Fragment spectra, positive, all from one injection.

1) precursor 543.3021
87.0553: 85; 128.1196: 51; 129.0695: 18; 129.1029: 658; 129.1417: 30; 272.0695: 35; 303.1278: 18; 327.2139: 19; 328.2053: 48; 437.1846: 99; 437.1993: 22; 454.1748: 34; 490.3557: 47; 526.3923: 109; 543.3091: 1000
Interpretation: By mass alone: 129.1029 C6H13N2O+, 87.0553 C3H7N2O+. Elutes at 36 s.

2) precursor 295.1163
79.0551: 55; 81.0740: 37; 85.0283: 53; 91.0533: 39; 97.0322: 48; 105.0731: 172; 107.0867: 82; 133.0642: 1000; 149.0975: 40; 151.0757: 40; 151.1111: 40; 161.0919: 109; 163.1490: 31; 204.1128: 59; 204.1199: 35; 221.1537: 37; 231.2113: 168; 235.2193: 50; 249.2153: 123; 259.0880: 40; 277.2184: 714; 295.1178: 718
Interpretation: Tentative composition C15H19O6+. The call may need more than this one scan. Elutes at 48 s.

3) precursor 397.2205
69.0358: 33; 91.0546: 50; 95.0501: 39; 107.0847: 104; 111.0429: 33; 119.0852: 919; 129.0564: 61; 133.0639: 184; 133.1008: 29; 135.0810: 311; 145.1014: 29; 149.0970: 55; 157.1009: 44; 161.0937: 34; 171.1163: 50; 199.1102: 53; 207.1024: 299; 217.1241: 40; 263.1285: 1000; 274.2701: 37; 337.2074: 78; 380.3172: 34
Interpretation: By mass alone: 171.1163 C13H15+, 135.0810 C9H11O+, 119.0852 C9H11+, 107.0847 C8H11+. Elutes at 63 s.

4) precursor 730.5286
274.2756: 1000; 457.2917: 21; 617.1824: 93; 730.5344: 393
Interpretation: Tentative composition C44H68N5O4+. Elutes at 68 s.

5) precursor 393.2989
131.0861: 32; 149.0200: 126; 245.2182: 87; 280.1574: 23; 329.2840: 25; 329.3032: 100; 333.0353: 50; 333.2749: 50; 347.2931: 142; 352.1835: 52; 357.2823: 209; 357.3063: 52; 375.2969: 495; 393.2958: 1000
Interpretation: Mass differences fit CH2O2 to 347.2931. By mass alone: 131.0861 C10H11+. Elutes at 71 s.

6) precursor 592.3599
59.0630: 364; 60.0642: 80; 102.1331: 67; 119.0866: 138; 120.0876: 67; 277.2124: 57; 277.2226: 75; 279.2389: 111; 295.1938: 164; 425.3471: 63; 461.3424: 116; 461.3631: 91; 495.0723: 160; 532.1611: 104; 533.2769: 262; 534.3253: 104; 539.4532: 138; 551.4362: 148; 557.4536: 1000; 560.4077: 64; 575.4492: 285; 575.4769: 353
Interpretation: Tentative composition C27H56NNaO9P+. This ion alone may not settle the call. Elutes at 130 s.

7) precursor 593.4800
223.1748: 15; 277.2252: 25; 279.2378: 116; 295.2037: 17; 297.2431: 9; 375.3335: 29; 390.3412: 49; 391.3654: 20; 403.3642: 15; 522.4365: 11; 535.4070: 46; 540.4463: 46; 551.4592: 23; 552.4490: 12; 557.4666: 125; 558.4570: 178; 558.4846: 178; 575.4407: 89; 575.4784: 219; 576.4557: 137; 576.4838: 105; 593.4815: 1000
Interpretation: Tentative composition C36H65O6+. The call may need more than this one scan. Elutes at 139 s.

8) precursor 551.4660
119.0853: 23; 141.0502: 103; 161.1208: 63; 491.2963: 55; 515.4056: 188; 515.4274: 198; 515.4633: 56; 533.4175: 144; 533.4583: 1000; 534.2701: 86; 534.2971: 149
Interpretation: Tentative formulas, best first: C34H63O5+ 0.59. The first would be C34H62O5 as [M+H]+. Elutes at 184 s.

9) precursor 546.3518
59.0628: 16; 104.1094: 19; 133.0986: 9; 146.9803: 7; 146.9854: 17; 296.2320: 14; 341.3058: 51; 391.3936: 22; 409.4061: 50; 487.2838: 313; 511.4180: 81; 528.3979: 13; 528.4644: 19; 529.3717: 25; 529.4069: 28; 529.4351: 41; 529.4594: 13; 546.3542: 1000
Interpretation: Tentative composition C26H54NNaO7P+. Elutes at 194 s.

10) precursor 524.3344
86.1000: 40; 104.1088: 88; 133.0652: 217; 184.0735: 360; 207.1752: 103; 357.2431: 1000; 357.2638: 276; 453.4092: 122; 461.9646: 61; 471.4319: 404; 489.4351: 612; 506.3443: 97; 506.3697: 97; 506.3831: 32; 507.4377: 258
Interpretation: Tentative composition C25H51NO8P+. Estimated probability 0.76. Elutes at 227 s.
Fragment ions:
m/z 357.2638 C20H37O5+
m/z 357.2431 C23H33O3+
m/z 207.1752 C14H23O+
m/z 184.0735 C5H15NO4P+
m/z 133.0652 C9H9O+

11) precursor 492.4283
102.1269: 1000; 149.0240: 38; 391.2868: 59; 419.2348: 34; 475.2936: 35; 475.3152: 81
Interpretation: Tentative formulas, best first: C27H58NO6+ 0.29. By mass alone: 102.1269 C6H16N+. Elutes at 235 s.

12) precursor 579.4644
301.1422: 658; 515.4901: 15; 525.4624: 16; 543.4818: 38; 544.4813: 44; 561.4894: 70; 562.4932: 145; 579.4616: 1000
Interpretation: Tentative formulas, best first: C35H63O6+ 0.15. Elutes at 251 s.

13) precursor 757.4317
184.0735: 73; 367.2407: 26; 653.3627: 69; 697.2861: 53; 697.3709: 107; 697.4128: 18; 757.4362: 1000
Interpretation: Tentative formulas, best first: C46H61O9+ 0.27. Elutes at 253 s.

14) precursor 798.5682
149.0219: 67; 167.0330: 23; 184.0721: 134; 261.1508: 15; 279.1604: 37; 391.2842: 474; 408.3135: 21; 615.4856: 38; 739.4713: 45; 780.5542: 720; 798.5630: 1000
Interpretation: Likely formula C44H80NO9P ([M+H]+, ion C44H81NO9P+). Class: Glycerophospholipids. Estimated probability 0.90. Elutes at 261 s.
Fragment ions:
m/z 798.5630 precursor
m/z 780.5542 C44H79NO8P+
m/z 391.2842 C24H39O4+
m/z 279.1604 C16H23O4+
m/z 184.0721 C9H12O4+•

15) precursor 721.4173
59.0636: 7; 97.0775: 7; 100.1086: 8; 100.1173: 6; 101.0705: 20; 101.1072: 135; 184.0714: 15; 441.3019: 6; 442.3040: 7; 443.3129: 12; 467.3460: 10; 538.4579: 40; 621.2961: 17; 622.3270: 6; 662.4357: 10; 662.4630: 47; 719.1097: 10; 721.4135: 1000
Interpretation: By mass alone: 101.1072 C5H13N2+, 101.0705 C4H9N2O+. Elutes at 296 s.

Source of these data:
Run type: pooled QC
Project: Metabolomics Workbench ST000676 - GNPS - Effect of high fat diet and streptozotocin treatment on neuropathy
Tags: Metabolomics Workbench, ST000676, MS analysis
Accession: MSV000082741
